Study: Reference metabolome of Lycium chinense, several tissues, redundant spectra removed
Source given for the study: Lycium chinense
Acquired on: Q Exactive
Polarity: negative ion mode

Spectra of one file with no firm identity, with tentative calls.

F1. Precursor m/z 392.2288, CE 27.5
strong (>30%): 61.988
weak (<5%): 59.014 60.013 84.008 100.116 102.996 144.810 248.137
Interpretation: Ion formula probably C18H34NO8-. Estimated probability 0.67.

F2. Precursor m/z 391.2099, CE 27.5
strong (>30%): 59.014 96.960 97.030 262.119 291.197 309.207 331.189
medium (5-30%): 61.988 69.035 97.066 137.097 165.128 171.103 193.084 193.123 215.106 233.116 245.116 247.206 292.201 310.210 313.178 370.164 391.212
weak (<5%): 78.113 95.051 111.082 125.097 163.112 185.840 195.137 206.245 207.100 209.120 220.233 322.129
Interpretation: Reads as metal adduct ion. Estimated probability 0.54.

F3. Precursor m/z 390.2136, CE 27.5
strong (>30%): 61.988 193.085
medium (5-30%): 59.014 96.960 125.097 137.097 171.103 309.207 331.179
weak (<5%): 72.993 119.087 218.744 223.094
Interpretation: Ion formula probably C18H32NO8-. Estimated probability 0.64.
Annotated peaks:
m/z 171.103 C9H15O3-
m/z 137.097 C9H13O-
m/z 125.097 C8H13O-
m/z 119.087 C9H11-
m/z 59.014 C2H3O2-

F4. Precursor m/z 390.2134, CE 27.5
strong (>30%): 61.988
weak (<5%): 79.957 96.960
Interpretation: Formula candidates: C18H32NO8- 0.65. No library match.

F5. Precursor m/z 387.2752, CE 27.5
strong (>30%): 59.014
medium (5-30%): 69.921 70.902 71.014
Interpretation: Likely formula C21H40O6 ([M-H]-, ion C21H39O6-). Estimated probability 0.75.
Annotated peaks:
m/z 71.014 C3H3O2-
m/z 59.014 C2H3O2-

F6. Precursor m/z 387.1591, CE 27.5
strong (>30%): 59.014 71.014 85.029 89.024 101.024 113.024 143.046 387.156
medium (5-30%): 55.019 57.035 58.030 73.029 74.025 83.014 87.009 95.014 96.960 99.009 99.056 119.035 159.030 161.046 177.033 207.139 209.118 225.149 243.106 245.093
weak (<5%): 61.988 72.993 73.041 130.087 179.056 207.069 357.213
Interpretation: Low-mass fragments fit 143.046 C5H7N2O3-, 113.024 C5H5O3-, 101.024 C4H5O3-, 99.056 C4H7N2O-, 99.009 C4H3O3-, 95.014 C5H3O2-, 89.024 C3H5O3-, 87.009 C3H3O3-, 85.029 C4H5O2-, 83.014 C4H3O2-, 74.025 C2H4NO2-, 73.029 C3H5O2-, 71.014 C3H3O2-, 59.014 C2H3O2-, 58.030 C2H4NO-, 57.035 C3H5O-, 55.019 C3H3O-. Formula candidates: C17H27N2O6S- 0.09. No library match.

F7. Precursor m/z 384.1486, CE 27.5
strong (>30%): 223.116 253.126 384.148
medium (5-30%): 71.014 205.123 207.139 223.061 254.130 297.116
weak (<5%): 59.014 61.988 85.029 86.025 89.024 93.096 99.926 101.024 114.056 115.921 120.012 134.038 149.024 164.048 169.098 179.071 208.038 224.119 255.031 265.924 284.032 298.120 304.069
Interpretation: Low-mass fragments fit 86.025 C3H4NO2-, 71.014 C3H3O2-, 59.014 C2H3O2-. No formula scored well. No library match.

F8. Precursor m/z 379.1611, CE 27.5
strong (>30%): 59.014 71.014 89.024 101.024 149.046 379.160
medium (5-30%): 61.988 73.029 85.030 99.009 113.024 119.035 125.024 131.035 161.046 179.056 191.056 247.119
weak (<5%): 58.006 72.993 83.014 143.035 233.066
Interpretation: [M-H]- of C16H28O10; a weak lead is 3-Methyl-3-butenyl apiosyl-(1->6)-glucoside, C=C(C)CCOC1OC(COC2OCC(O)(CO)C2O)C(O)C(O)C1O or something close to it. Estimated probability 0.51.
Annotated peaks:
m/z 379.160 precursor
m/z 247.119 C11H19O6- (C5H8O4 lost)
m/z 191.056 C7H11O6- (C9H16O4 lost)
m/z 179.056 C6H11O6-
m/z 161.046 C6H9O5-
m/z 149.046 C5H9O5-
m/z 143.035 C6H7O4-
m/z 131.035 C5H7O4-
m/z 125.024 C6H5O3-
m/z 119.035 C4H7O4-
m/z 113.024 C5H5O3-
m/z 101.024 C4H5O3-
m/z 99.009 C4H3O3-
m/z 89.024 C3H5O3-
m/z 85.030 C4H5O2-
m/z 73.029 C3H5O2-
m/z 71.014 C3H3O2-
m/z 59.014 C2H3O2-
Candidates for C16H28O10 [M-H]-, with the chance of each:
3-Methyl-3-butenyl apiosyl-(1->6)-glucoside, C=C(C)CCOC1OC(COC2OCC(O)(CO)C2O)C(O)C(O)C1O, p=0.10
other, p=0.90
